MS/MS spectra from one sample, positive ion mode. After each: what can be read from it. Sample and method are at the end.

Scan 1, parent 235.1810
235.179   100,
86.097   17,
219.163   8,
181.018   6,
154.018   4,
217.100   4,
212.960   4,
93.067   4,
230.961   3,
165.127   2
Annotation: Best ion formula, uncertain: C14H23N2O+. Eluted at 152 s.

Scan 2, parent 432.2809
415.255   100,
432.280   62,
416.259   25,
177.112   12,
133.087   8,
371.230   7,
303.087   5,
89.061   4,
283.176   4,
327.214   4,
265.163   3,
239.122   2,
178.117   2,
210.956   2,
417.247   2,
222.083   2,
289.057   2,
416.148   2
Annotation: Best ion formula, uncertain: C18H42NO10+. Another ion of the same compound would help confirm this. Eluted at 164 s.
Peak assignments: 133.087 C6H13O3+ | 177.112 C8H17O4+ | 415.255 C18H39O10+ (loss of NH3) | 432.280 C18H42NO10+ precursor

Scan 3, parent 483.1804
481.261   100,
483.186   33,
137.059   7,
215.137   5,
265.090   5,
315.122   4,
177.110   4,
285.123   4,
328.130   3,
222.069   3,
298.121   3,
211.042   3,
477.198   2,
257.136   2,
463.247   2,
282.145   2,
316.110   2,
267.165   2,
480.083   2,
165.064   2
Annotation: Best ion formula, uncertain: C21H32NaO11+. Another ion of the same compound would help confirm this. Much of the strong signal is not assigned to this ion. Eluted at 165 s.

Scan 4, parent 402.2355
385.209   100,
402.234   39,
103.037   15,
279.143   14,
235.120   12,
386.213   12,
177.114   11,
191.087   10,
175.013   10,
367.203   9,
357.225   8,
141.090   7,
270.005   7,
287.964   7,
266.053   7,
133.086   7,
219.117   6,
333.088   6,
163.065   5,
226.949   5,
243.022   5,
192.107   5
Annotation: Best ion formula, uncertain: C20H33N3NaO4+. This scan alone may not settle the call. Eluted at 159 s.
Peak assignments: 191.087 C15H11+ | 219.117 C17H15+ | 235.120 C13H17NO3+• | 385.209 C20H30N2NaO4+ (loss of NH3) | 402.234 C20H33N3NaO4+ precursor

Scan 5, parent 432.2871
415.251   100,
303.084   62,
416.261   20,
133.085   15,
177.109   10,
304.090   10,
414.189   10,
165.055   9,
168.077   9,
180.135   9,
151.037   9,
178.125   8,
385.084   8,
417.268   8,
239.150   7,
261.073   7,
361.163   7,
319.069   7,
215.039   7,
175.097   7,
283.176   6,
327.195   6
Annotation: Best ion formula, uncertain: C24H38N3O4+. This scan alone may not settle the call. Eluted at 159 s.

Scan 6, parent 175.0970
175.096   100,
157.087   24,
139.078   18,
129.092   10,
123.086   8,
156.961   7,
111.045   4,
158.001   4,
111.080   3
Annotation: Likely formula C8H14O4 ([M+H]+, ion C8H15O4+). Eluted at 168 s.
Peak assignments: 111.045 C6H7O2+ (loss of C2H8O2) | 111.080 C7H11O+ (loss of CH2O2 + H2O) | 129.092 C7H13O2+ (loss of CH2O2) | 157.087 C8H13O3+ (loss of H2O) | 175.096 C8H15O4+ precursor
Ranked candidates for C8H14O4 [M+H]+: 1,2-dihydroxy-6-methylheptane-3,4-dione, CC(C)CC(=O)C(=O)C(O)CO, p=12% | 1,2-dihydroxyoctane-3,4-dione, CCCCC(=O)C(=O)C(O)CO, p=5% | none of these, p=83%

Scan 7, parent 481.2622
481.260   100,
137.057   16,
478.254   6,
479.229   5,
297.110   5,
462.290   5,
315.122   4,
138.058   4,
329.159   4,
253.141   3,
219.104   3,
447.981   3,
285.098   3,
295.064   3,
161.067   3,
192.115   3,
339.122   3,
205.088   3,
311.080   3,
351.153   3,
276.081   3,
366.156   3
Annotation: Best ion formula, uncertain: C20H42NaO11+. Another ion of the same compound would help confirm this. Eluted at 163 s.

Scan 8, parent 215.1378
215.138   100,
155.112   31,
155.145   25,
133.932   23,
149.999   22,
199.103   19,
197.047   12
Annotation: Best ion formula, uncertain: C10H19N2O3+. This scan alone may not settle the call. Much of the strong signal is not assigned to this ion. Eluted at 160 s.

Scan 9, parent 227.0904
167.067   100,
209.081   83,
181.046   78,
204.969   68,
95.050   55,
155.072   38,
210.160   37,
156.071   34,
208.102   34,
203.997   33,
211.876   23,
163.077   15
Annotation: Precursor loses H2O to 209.081. Small ions: 95.050 C6H7O+. Eluted at 156 s.

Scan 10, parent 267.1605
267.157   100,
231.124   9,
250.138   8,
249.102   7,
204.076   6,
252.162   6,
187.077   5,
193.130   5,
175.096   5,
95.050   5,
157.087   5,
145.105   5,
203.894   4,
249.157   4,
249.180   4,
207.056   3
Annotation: Best ion formula, uncertain: C15H23O4+. This scan alone may not settle the call. Eluted at 166 s.

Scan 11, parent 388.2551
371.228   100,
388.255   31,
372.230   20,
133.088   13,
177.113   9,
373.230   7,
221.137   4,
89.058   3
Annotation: [M+NH4]+ of C16H34O9, probably Octaethylene glycol, OCCOCCOCCOCCOCCOCCOCCOCCO. Class: Organooxygen compounds. Eluted at 158 s.
Peak assignments: 371.228 C16H35O9+ (loss of NH3) | 388.255 C16H38NO9+ precursor
Ranked candidates for C16H34O9 [M+NH4]+: Octaethylene glycol, OCCOCCOCCOCCOCCOCCOCCOCCO, p=89% | none of these, p=11%

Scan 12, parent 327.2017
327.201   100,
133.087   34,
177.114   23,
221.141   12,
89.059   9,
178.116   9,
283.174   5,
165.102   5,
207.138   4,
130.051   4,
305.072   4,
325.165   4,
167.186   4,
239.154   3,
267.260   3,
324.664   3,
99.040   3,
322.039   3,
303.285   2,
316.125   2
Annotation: Ion formula C14H31O8+; adduct and structure open. This scan alone may not settle the call. Eluted at 149 s.

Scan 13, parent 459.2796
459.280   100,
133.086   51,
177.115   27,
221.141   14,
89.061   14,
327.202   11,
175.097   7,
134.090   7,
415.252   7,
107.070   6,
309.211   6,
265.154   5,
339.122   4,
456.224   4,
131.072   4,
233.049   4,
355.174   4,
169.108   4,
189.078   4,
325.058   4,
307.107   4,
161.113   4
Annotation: [M+H]+ of C20H42O11, probably decaethylene glycol, OCCOCCOCCOCCOCCOCCOCCOCCOCCOCCO. Class: Organooxygen compounds. Eluted at 171 s.
Peak assignments: 89.061 C4H9O2+ | 107.070 C4H11O3+ | 133.086 C6H13O3+ | 175.097 C8H15O4+ | 233.049 C5H13O10+ | 327.202 C14H31O8+ | 415.252 C18H39O10+ (loss of C2H4O) | 459.280 C20H43O11+ precursor
Ranked candidates for C20H42O11 [M+H]+: decaethylene glycol, OCCOCCOCCOCCOCCOCCOCCOCCOCCOCCO, p=82% | none of these, p=18%

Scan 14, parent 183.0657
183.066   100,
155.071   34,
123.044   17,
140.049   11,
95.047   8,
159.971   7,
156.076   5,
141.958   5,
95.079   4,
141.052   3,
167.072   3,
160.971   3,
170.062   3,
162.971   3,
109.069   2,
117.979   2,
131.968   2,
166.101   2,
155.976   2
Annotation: Tentatively Syringaldehyde, COc1cc(C=O)cc(OC)c1O (C9H10O4, [M+H]+). Class: Phenols. This scan alone may not settle the call. Eluted at 169 s.
Peak assignments: 123.044 C7H7O2+ (loss of C2H4O2) | 155.071 C8H11O3+ (loss of CO) | 183.066 C9H11O4+ precursor
Ranked candidates for C9H10O4 [M+H]+: Syringaldehyde, COc1cc(C=O)cc(OC)c1O, p=64% | none of these, p=36%

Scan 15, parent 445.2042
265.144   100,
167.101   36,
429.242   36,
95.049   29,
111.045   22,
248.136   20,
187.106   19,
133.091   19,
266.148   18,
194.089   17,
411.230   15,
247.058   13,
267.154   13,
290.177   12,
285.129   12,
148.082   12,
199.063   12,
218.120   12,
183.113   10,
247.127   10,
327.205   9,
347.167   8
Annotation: Ion formula C21H33O10+; adduct and structure open. This scan alone may not settle the call. Much of the strong signal is not assigned to this ion. Eluted at 162 s.

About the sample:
Source: Homo sapiens
Instrument: maXis
Preparation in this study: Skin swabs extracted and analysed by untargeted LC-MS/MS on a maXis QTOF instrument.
Material: skin swab
Clinical group: psoriasis
Title: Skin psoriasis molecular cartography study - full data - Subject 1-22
